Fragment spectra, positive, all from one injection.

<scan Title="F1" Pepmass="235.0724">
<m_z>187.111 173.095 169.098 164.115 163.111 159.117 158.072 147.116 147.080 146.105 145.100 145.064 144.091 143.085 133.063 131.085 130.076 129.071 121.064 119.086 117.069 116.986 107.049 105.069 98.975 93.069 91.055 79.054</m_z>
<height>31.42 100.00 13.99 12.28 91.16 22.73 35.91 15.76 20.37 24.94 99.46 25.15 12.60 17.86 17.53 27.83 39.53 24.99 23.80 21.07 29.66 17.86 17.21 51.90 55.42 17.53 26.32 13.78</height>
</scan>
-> Fragments with one fitting formula: 143.085 C11H11+, 131.085 C10H11+, 117.069 C9H9+, 107.049 C7H7O+, 105.069 C8H9+, 93.069 C7H9+, 91.055 C7H7+, 79.054 C6H7+. Formula: undetermined. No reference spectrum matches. Elutes at 215 s.

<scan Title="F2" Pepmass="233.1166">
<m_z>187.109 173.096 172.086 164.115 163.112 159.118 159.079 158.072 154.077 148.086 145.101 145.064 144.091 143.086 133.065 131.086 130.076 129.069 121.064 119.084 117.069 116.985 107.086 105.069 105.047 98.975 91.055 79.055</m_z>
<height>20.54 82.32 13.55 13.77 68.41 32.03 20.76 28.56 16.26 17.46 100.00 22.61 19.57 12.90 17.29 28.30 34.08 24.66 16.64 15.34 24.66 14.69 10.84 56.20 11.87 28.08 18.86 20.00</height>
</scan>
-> C14H17O3+; most likely C14H16O3 as [M+H]+. No structure assigned. Estimated probability 0.78. Elutes at 216 s.
Assigned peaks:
  173.096 = C12H13O+
  163.112 = C11H15O+
  159.079 = C11H11O+
  158.072 = C11H10O+•
  154.077 = C12H10+•
  145.101 = C11H13+
  145.064 = C10H9O+
  143.086 = C11H11+
  133.065 = C9H9O+
  131.086 = C10H11+
  129.069 = C10H9+
  121.064 = C8H9O+
  117.069 = C9H9+
  107.086 = C8H11+
  79.055 = C6H7+

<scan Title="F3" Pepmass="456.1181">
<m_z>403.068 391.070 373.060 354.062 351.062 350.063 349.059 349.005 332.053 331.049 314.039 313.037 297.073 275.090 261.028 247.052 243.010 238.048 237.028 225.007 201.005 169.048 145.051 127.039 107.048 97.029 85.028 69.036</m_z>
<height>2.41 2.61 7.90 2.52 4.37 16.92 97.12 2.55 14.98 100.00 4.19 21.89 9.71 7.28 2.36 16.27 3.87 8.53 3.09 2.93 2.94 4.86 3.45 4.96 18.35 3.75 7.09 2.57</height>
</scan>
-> Fragments with one fitting formula: 85.028 C4H5O2+. Formula: undetermined. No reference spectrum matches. Elutes at 219 s.

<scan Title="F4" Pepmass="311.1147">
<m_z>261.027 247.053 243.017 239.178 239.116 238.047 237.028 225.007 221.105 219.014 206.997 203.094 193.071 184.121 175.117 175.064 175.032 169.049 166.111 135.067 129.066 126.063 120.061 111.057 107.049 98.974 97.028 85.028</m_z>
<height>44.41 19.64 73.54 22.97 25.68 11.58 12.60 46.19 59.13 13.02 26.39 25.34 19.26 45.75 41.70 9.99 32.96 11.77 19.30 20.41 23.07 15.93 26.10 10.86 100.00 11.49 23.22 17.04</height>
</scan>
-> Fragments with one fitting formula: 107.049 C7H7O+, 85.028 C4H5O2+. Formula: undetermined. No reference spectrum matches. Elutes at 220 s.

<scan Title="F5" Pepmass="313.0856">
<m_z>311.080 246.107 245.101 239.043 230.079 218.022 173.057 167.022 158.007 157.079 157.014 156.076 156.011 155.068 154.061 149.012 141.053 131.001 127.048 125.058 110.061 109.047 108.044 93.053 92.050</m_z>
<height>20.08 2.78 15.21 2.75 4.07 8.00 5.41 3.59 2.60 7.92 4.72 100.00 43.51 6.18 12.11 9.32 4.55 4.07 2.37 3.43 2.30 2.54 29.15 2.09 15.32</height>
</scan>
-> Fragments with one fitting formula: 108.044 C6H6NO+, 92.050 C6H6N+. Formula: undetermined. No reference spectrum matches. Elutes at 231 s.

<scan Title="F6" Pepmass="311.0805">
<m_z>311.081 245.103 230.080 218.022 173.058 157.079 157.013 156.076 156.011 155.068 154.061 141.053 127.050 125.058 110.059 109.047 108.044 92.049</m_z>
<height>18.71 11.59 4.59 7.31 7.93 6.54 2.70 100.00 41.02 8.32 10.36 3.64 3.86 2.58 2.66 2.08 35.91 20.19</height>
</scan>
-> [M+H]+ of C12H14N4O4S, probably Sulfadimethoxine, COc1cc(NS(=O)(=O)c2ccc(N)cc2)nc(OC)n1. Estimated probability 0.79. Elutes at 232 s.
Assigned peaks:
  311.081 = C12H15N4O4S+ (precursor)
  245.103 = C12H13N4O2+
  218.022 = C6H8N3O4S+ (*S(=O)(=O)Nc1cc(OC)nc(OC)n1)
  156.076 = C6H10N3O2+ (*Nc1cc(OC)nc(OC)n1)
  156.011 = C6H6NO2S+ (*S(=O)(=O)c1ccc(N)cc1)
  154.061 = C6H8N3O2+ (*Nc1cc(OC)nc(OC)n1)
  108.044 = C6H6NO+
  92.049 = C6H6N+ (*c1ccc(N)cc1)
Structure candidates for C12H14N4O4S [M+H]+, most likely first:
  Sulfadimethoxine, COc1cc(NS(=O)(=O)c2ccc(N)cc2)nc(OC)n1, p=0.79
  sulphamoprine, COc1cc(OC)nc(NS(=O)(=O)c2ccc(N)cc2)n1, p=0.09
  Sulfadoxine, COc1ncnc(NS(=O)(=O)c2ccc(N)cc2)c1OC, p=0.05
  none of these, p=0.07

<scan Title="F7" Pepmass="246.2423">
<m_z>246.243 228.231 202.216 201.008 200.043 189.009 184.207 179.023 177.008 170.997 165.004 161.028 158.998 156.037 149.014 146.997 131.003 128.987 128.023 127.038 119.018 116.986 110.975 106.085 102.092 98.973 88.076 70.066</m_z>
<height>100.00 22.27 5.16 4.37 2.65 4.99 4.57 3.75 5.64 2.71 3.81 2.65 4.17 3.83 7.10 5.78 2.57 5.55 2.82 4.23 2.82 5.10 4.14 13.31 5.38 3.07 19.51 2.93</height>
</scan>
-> Ion formula C14H32NO2+; adduct and structure open. This scan alone may not settle the call. Elutes at 273 s.

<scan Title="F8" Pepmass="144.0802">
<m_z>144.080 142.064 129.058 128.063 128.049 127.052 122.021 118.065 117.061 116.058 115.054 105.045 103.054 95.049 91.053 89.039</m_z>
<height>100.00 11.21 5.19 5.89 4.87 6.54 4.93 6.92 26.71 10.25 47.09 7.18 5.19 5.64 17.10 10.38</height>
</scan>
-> Ion formula C10H10N+; adduct and structure open. Elutes at 292 s.

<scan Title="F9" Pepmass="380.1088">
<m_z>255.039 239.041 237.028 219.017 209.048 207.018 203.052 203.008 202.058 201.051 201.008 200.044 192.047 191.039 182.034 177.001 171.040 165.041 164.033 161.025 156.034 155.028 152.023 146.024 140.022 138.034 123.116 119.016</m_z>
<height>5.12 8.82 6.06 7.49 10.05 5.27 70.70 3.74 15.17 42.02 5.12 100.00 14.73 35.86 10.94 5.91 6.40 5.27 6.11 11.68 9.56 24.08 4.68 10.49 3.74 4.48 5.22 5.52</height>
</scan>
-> Fragments with one fitting formula: 171.040 C6H7N2O4+, 123.116 C9H15+. Formula: undetermined. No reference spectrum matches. Elutes at 312 s.

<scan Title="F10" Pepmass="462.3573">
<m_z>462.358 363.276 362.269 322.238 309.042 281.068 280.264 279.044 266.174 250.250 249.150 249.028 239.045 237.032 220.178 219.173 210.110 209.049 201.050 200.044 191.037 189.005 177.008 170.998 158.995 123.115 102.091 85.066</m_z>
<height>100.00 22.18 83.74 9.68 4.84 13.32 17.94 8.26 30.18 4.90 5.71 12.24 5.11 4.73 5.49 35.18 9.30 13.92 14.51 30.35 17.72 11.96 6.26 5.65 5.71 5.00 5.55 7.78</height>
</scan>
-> C28H48NO4+; most likely C28H47NO4 as [M+H]+. No structure assigned. Estimated probability 0.74. Elutes at 323 s.
Assigned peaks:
  462.358 = C28H48NO4+ (precursor)
  363.276 = C22H37NO3+•
  362.269 = C22H36NO3+
  322.238 = C19H32NO3+
  280.264 = C18H34NO+
  266.174 = C15H24NO3+
  219.173 = C15H23O+
  102.091 = C5H12NO+
Structure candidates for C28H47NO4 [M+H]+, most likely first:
  CC(C)(C)c1cc(CCC(=O)OCCN2C(C)(C)CC(O)CC2(C)C)cc(C(C)(C)C)c1O (in silico), p=0.15
  CCCCc1cc(CCC(=O)OCCN2C(C)(C)CC(O)CC2(C)C)cc(CCCC)c1O, p=0.12
  none of these, p=0.73

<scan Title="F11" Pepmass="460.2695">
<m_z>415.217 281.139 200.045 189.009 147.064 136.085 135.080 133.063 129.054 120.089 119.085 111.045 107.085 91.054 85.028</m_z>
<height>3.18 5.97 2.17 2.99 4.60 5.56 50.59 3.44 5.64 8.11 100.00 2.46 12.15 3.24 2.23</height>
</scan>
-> Fragments with one fitting formula: 119.085 C9H11+, 107.085 C8H11+. Formula: undetermined. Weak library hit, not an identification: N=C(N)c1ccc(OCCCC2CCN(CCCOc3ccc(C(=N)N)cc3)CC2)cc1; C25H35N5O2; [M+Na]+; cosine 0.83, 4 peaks. Elutes at 348 s.

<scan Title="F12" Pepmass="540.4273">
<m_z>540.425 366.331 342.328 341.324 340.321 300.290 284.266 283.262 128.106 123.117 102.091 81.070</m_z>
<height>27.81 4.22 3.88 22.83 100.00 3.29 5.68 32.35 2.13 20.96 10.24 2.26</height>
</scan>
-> C31H58NO6+; most likely C31H57NO6 as [M+H]+. No structure assigned. Estimated probability 0.81. Elutes at 444 s.
Assigned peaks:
  540.425 = C31H58NO6+ (precursor)
  340.321 = C21H42NO2+
  283.262 = C18H35O2+
  123.117 = C9H15+
  102.091 = C5H12NO+
Structure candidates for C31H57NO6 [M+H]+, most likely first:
  CCCCCCCCCCCCCCCC(=O)OCCN1C(C)(C)CC(OC(=O)CCC(=O)O)CC1(C)C (in silico), p=0.23
  none of these, p=0.77

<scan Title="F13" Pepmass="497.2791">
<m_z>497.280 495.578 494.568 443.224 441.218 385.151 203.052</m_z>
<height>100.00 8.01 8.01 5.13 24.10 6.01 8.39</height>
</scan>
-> [M+Na]+ of C28H43O4P; best candidate, uncertain: bis(2,4-ditert-butylphenyl) hydrogen phosphate, CC(C)(C)c1ccc(OP(=O)(O)Oc2ccc(C(C)(C)C)cc2C(C)(C)C)c(C(C)(C)C)c1. This ion alone may not settle the call. Estimated probability 0.53. Elutes at 480 s.
Assigned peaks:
  497.280 = C28H43NaO4P+ (precursor)
  441.218 = C24H35NaO4P+
  385.151 = C20H27NaO4P+

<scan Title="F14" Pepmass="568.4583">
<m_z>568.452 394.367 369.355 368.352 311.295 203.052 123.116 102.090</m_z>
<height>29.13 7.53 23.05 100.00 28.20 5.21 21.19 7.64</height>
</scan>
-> C33H62NO6+; most likely C33H61NO6 as [M+H]+. No structure assigned. Estimated probability 0.85. Elutes at 482 s.
Assigned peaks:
  568.452 = C33H62NO6+ (precursor)
  394.367 = C25H48NO2+
  368.352 = C23H46NO2+
  311.295 = C20H39O2+
  123.116 = C9H15+
  102.090 = C5H12NO+
Structure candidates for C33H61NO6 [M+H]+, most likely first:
  CCCCCCCCCCCCCCCCCC(=O)OCCN1C(C)(C)CC(OC(=O)CCC(=O)O)CC1(C)C (in silico), p=0.21
  none of these, p=0.79

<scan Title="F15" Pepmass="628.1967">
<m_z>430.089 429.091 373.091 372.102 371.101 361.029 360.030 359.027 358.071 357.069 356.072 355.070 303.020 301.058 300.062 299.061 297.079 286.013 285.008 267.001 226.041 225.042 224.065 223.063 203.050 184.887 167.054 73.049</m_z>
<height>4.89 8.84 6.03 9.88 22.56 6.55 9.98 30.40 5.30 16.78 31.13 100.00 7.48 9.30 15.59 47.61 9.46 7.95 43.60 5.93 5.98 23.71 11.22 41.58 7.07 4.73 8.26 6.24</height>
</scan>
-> Likely siloxane background ion. Estimated probability 0.95. Elutes at 544 s.

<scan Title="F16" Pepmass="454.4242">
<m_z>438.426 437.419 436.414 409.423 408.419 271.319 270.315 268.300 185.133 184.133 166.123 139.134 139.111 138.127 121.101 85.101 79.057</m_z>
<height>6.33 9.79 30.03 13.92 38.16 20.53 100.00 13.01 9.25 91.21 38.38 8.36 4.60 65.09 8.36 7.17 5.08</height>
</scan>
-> Tentatively 10-(octadecylamino)-10-oxodecanoic acid, CCCCCCCCCCCCCCCCCCNC(=O)CCCCCCCCC(=O)O or a related isomer (C28H55NO3, [M+H]+). Estimated probability 0.68. Elutes at 554 s.
Assigned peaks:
  436.414 = C28H54NO2+
  408.419 = C27H54NO+
  270.315 = C18H40N+
  268.300 = C18H38N+
  184.133 = C10H18NO2+
  166.123 = C10H16NO+
  139.111 = C9H15O+
  138.127 = C9H16N+
  121.101 = C9H13+
  85.101 = C6H13+
Structure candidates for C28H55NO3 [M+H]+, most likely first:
  10-(octadecylamino)-10-oxodecanoic acid, CCCCCCCCCCCCCCCCCCNC(=O)CCCCCCCCC(=O)O, p=0.68
  none of these, p=0.32

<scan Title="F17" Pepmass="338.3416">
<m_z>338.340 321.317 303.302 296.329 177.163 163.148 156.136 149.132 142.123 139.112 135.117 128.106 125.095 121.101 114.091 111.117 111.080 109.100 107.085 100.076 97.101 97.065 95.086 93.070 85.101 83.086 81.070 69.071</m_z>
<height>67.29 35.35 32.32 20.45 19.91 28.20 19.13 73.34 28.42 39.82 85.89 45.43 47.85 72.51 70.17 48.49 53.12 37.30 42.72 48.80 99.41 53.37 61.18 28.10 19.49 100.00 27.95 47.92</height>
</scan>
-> C22H44NO+; most likely C22H43NO as [M+H]+. No structure assigned. Likely class: Fatty Acyls. Estimated probability 0.96. Elutes at 556 s.
Assigned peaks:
  338.340 = C22H44NO+ (precursor)
  177.163 = C13H21+
  163.148 = C12H19+
  149.132 = C11H17+
  142.123 = C8H16NO+
  135.117 = C10H15+
  128.106 = C7H14NO+
  125.095 = C8H13O+
  121.101 = C9H13+
  114.091 = C6H12NO+
  111.117 = C8H15+
  111.080 = C7H11O+
  109.100 = C8H13+
  107.085 = C8H11+
  100.076 = C5H10NO+
  97.101 = C7H13+
  97.065 = C6H9O+
  95.086 = C7H11+
  93.070 = C7H9+
  85.101 = C6H13+
  83.086 = C6H11+
  81.070 = C6H9+

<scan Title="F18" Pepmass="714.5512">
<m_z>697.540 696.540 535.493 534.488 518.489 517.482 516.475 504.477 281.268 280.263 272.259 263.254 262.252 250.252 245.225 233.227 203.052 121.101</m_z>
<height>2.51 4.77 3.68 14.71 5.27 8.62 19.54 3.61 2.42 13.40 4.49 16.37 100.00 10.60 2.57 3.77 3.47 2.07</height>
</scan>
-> A weak lead: HexCer 34:2;O3, C40H75NO9, [M+H]+. Estimated probability 0.53. Elutes at 569 s.
Assigned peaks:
  696.540 = C40H74NO8+
  534.488 = C34H64NO3+
  518.489 = C34H64NO2+
  517.482 = C31H65O5+
  516.475 = C34H62NO2+
  280.263 = C18H34NO+
  272.259 = C16H34NO2+
  262.252 = C18H32N+
  250.252 = C17H32N+

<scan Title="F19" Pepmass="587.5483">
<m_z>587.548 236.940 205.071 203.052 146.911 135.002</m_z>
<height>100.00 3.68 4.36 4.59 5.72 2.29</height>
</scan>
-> Ion formula C36H72N2NaO2+; adduct and structure open. This ion alone may not settle the call. Elutes at 587 s.

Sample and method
Organism or sample type: Malus domestica
Mass spectrometer: maXis
This injection: strain: Fuji; extract: ethanol-water (9:1); material: apple cider; method: maXis Impact HD, C18, positive
